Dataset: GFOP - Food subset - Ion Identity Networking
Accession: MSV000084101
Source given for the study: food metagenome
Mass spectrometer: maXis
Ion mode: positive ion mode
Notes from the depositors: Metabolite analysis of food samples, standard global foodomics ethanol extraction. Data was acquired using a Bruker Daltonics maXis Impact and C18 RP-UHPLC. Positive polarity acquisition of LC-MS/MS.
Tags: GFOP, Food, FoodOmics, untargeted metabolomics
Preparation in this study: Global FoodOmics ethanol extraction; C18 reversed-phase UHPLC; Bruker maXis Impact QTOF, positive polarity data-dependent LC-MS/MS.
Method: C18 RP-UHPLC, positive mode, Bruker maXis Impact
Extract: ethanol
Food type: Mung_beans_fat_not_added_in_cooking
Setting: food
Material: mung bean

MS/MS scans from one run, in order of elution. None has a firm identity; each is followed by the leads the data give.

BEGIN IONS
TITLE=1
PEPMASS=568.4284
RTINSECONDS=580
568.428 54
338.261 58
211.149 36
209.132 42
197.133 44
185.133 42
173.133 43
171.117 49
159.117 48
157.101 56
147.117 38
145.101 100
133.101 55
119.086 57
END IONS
Small ions: 173.133 C13H17+, 171.117 C13H15+, 159.117 C12H15+, 157.101 C12H13+, 147.117 C11H15+, 145.101 C11H13+, 133.101 C10H13+, 119.086 C9H11+. Candidate ion formulas, none certain: C36H59NO2P+ (score 0.14, explains 100%).

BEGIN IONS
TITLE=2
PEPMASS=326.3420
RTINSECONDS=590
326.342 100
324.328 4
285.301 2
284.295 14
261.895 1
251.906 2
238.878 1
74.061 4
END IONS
Best ion formula, uncertain: C21H44NO+.
Peak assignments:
- 74.061 = C3H8NO+
- 284.295 = C18H38NO+ loss of C3H6
- 326.342 = precursor

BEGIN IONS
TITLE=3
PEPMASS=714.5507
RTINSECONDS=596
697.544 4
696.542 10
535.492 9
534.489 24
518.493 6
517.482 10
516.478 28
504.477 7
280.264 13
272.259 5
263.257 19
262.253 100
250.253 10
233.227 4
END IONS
A weak lead: HexCer 34:2;O3, C40H75NO9, [M+H]+.
Peak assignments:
- 233.227 = C17H29+
- 250.253 = C17H32N+
- 262.253 = C18H32N+
- 272.259 = C16H34NO2+
- 280.264 = C18H34NO+
- 504.477 = C33H62NO2+
- 516.478 = C34H62NO2+
- 518.493 = C34H64NO2+
- 534.489 = C34H64NO3+
- 696.542 = C40H74NO8+ loss of H2O

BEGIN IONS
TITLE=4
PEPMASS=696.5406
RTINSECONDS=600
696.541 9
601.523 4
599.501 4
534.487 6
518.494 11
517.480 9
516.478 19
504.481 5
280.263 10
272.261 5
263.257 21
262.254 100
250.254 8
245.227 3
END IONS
Composition C40H74NO8+; not identified further.

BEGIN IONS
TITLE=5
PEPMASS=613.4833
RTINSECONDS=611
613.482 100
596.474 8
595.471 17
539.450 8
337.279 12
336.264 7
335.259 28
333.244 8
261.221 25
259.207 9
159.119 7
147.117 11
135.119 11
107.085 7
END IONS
Composition C39H65O5+; not identified further. A better scan would help confirm this.

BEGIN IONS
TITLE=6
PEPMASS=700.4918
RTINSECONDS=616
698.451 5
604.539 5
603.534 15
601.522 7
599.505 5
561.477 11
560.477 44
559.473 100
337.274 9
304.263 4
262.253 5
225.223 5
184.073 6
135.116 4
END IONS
Composition C38H71NO8P+; not identified further. Class: Glycerophospholipids. A better scan would help confirm this.
Peak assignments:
- 135.116 = C10H15+
- 184.073 = C5H15NO4P+
- 262.253 = C18H32N+
- 337.274 = C21H37O3+
- 559.473 = C36H63O4+

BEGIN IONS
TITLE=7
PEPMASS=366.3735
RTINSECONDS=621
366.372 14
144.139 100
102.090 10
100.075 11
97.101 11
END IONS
C24H48NO+; most likely C24H47NO as [M+H]+. No structure assigned.
Peak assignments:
- 97.101 = C7H13+
- 144.139 = C8H18NO+
- 366.372 = precursor

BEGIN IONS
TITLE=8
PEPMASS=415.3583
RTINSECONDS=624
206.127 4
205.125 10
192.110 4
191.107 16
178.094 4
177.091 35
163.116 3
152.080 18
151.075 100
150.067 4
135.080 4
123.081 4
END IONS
Best ion formula, uncertain: C28H47O2+. Class: Prenol lipids.
Peak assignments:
- 151.075 = C9H11O2+
- 177.091 = C11H13O2+
- 191.107 = C12H15O2+
Possible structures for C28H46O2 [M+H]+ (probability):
- CC(C)=CCCC(C)CCCC(C)CCCC1(C)CCc2cc(O)c(C)c(C)c2O1: 0.28
- CC(C)=CCCC(C)CCCC(C)CCCC1(C)CCc2c(C)c(O)cc(C)c2O1: 0.13
- none of these: 0.59

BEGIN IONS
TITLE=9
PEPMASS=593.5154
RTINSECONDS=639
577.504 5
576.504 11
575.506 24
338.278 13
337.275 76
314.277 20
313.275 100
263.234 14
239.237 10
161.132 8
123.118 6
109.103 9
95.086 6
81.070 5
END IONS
Best ion formula, uncertain: C37H69O5+.
Peak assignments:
- 81.070 = C6H9+
- 95.086 = C7H11+
- 123.118 = C9H15+
- 161.132 = C12H17+
- 239.237 = C16H31O+
- 313.275 = C19H37O3+
- 337.275 = C21H37O3+

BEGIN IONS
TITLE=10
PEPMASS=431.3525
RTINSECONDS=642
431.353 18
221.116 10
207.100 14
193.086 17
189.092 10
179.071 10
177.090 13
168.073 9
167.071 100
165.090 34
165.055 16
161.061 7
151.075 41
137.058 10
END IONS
C28H47O3+; most likely C28H46O3 as [M+H]+. No structure assigned.
Peak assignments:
- 151.075 = C9H11O2+
- 165.055 = C9H9O3+
- 165.090 = C10H13O2+
- 167.071 = C9H11O3+
- 177.090 = C11H13O2+
- 189.092 = C12H13O2+
- 193.086 = C11H13O3+
- 221.116 = C13H17O3+
- 431.353 = precursor
Possible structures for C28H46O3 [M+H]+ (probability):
- CC1=C(C)C2=C(CCC(C)(CCCC(C)CCCC(C)CCCC(C)C)O2)C(=O)C1=O: 0.11
- CC(=CCC1=C(O)C(C)=C(C)C(=O)C1=O)CCCC(C)CCCC(C)CCCC(C)C: 0.06
- Cc1c(O)cc2c(c1C)OC(C)(CCCC(C)CCCC(C)CCCC(C)C)CC2=O: 0.05
- Cc1c(O)cc2c(c1C=O)OC(C)(CCCC(C)CCCC(C)CCCC(C)C)CC2: 0.03
- none of these: 0.75

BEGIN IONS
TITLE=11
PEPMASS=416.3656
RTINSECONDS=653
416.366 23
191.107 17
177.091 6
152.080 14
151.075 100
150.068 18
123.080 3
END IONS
Candidate ion formulas, none certain: C24H51NO2P+ (score 0.17, explains 83%).

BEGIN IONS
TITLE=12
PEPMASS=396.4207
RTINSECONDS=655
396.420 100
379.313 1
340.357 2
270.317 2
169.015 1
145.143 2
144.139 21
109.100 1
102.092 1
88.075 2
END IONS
C26H54NO+; most likely C26H53NO as [M+H]+. No structure assigned. Class: Fatty Acyls.
Peak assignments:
- 88.075 = C4H10NO+
- 102.092 = C5H12NO+
- 144.139 = C8H18NO+
- 340.357 = C22H46NO+ loss of C4H8
- 396.420 = precursor
Possible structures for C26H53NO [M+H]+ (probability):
- N-octadecyloctanamide, CCCCCCCCCCCCCCCCCCNC(=O)CCCCCCC: 0.30
- CCCCCCCCCCCCCCCCCCNC(=O)C(CCC)CCC (in silico): 0.05
- none of these: 0.65

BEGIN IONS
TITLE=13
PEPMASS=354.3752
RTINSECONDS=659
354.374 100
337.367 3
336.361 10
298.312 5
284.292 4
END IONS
Best ion formula, uncertain: C23H48NO+. A better scan would help confirm this.

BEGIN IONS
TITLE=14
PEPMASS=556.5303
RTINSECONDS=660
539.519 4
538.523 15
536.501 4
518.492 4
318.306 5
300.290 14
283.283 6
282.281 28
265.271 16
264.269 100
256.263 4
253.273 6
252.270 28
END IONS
Probably Cer 34:0;O3, C34H69NO4, as [M+H]+. A better scan would help confirm this.
Peak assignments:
- 256.263 = C16H34NO+
- 264.269 = C18H34N+
- 300.290 = C18H38NO2+

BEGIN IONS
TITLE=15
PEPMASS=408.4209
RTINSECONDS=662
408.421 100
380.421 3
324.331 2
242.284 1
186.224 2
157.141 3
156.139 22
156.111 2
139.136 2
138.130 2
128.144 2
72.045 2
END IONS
C27H54NO+; most likely C27H53NO as [M+H]+. No structure assigned.
Peak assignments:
- 72.045 = C3H6NO+
- 128.144 = C8H18N+
- 156.139 = C9H18NO+
- 242.284 = C16H36N+
- 408.421 = precursor

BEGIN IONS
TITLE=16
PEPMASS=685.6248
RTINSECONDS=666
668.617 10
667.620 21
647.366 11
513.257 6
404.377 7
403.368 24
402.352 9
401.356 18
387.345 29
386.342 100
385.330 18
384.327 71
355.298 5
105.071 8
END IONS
Candidate ion formulas, none certain: C44H81N2O3+ (score 0.13, explains 40%).

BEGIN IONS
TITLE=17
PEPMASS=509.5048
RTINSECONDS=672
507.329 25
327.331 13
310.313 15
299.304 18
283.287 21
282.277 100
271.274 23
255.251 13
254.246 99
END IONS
Composition C32H65N2O2+; not identified further. A better scan would help confirm this.

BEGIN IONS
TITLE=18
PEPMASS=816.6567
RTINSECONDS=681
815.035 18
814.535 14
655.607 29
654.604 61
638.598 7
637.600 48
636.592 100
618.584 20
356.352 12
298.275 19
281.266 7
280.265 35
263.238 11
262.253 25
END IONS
A weak lead: HexCer 40:1;O4, C46H89NO10, [M+H]+.
Peak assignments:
- 262.253 = C18H32N+
- 263.238 = C18H31O+
- 298.275 = C18H36NO2+
- 356.352 = C22H46NO2+
- 618.584 = C40H76NO3+
- 636.592 = C40H78NO4+
- 654.604 = C40H80NO5+

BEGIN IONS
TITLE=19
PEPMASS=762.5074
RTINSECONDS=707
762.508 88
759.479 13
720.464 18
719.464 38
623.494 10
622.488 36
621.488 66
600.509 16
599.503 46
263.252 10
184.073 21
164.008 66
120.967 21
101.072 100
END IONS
Composition C41H74NNaO8P+; not identified further. Class: Glycerophospholipids.
Peak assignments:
- 164.008 = C2H8NNaO4P+
- 719.464 = C39H69NaO8P+ loss of C2H5N
- 762.508 = precursor

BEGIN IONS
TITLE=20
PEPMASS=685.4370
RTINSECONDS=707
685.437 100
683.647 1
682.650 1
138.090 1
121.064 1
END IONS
Composition C42H63NaO4P+; not identified further. Another ion of the same compound would help confirm this.

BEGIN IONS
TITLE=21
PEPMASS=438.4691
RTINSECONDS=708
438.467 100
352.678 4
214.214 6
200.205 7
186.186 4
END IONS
Best ion formula, uncertain: C29H60NO+. A better scan would help confirm this.

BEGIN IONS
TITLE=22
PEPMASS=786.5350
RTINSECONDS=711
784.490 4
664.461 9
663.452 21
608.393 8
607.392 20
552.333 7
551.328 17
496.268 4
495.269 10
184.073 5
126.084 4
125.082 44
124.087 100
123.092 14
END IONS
Small ions: 125.082 C5H9N4+, 124.087 C6H10N3+, 123.092 C7H11N2+.

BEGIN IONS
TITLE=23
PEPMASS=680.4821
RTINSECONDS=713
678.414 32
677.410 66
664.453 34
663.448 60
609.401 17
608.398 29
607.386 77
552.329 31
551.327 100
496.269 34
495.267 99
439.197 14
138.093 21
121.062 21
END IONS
Best ion formula, uncertain: C42H67NO4P+. A better scan would help confirm this.

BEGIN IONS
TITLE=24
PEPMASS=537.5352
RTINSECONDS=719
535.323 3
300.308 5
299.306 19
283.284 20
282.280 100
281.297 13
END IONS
[M+H]+ of C34H68N2O2; a weak lead is N-[2-(hexadecanoylamino)ethyl]hexadecanamide, CCCCCCCCCCCCCCCC(=O)NCCNC(=O)CCCCCCCCCCCCCCC or something close to it. Class: Fatty Acyls. A better scan would help confirm this.
Peak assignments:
- 282.280 = C18H36NO+
- 299.306 = C18H39N2O+
Possible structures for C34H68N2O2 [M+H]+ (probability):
- N-[2-(hexadecanoylamino)ethyl]hexadecanamide, CCCCCCCCCCCCCCCC(=O)NCCNC(=O)CCCCCCCCCCCCCCC: 0.67
- none of these: 0.33

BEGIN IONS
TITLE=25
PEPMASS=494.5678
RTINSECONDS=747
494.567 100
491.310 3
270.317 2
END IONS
Best ion formula, uncertain: C34H72N+. A better scan would help confirm this.

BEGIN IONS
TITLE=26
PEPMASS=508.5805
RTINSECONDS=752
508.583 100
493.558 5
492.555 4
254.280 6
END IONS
Likely inorganic or metal-containing ion. A better scan would help confirm this.

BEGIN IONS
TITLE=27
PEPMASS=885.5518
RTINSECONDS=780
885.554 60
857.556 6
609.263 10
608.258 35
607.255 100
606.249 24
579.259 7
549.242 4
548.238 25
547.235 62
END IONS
C55H73N4O6+; most likely C55H72N4O6 as [M+H]+. No structure assigned. Class: Tetrapyrroles and derivatives.
Peak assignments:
- 547.235 = C33H31N4O4+
- 579.259 = C34H35N4O5+
- 606.249 = C35H34N4O6+•
- 607.255 = C35H35N4O6+
- 857.556 = C54H73N4O5+ loss of CO
- 885.554 = precursor
Possible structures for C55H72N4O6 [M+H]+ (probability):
- C=CC1=C(C)C2=NC1=CC1=NC(=C(CC)C1=CO)C=c1[nH]c3c(c1C)C(=O)C(C(=O)OC)C=3C1=NC(=C2)C(C)C1CCC(=O)OCC=C(C)CCCC(C)CCCC(C)CCCC(C)C: 0.30
- C=CC1=C(C)C2=NC1=CC1=NC(=CC3=NC4=C(C5=NC(=C2)C(C)C5CCC(=O)OCC=C(C)CCCC(C)CCCC(C)CCCC(C)C)C(O)(C(=O)OC)C(=O)C4=C3C)C(CC)=C1C: 0.07
- C=CC1=C2C=C3N=C(C=c4[nH]c5c(c4C)C(=O)C(C(=O)OC)C=5C4=NC(=CC(=N2)C1=CO)C(C)C4CCC(=O)OCC=C(C)CCCC(C)CCCC(C)CCCC(C)C)C(CC)=C3C: 0.04
- none of these: 0.59

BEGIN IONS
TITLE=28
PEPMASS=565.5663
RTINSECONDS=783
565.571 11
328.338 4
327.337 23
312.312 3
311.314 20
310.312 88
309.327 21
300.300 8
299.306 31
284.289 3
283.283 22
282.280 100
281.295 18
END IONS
[M+H]+ of C36H72N2O2; probably N-[2-(hexadecanoylamino)ethyl]octadecanamide, CCCCCCCCCCCCCCCCCC(=O)NCCNC(=O)CCCCCCCCCCCCCCC or a near isomer. Class: Fatty Acyls.
Peak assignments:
- 281.295 = C18H37N2+
- 282.280 = C18H36NO+
- 299.306 = C18H39N2O+
- 309.327 = C20H41N2+
- 327.337 = C20H43N2O+
- 565.571 = precursor
Possible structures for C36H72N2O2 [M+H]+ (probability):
- N-[2-(hexadecanoylamino)ethyl]octadecanamide, CCCCCCCCCCCCCCCCCC(=O)NCCNC(=O)CCCCCCCCCCCCCCC: 0.73
- none of these: 0.27

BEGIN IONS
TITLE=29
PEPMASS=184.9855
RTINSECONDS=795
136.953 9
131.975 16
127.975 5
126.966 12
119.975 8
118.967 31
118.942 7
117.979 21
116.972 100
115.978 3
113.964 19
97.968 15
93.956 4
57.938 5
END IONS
Likely inorganic or metal-containing ion.

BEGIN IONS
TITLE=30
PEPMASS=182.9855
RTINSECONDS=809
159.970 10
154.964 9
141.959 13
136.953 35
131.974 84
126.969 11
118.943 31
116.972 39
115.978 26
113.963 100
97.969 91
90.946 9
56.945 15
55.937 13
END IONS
Likely inorganic or metal-containing ion.
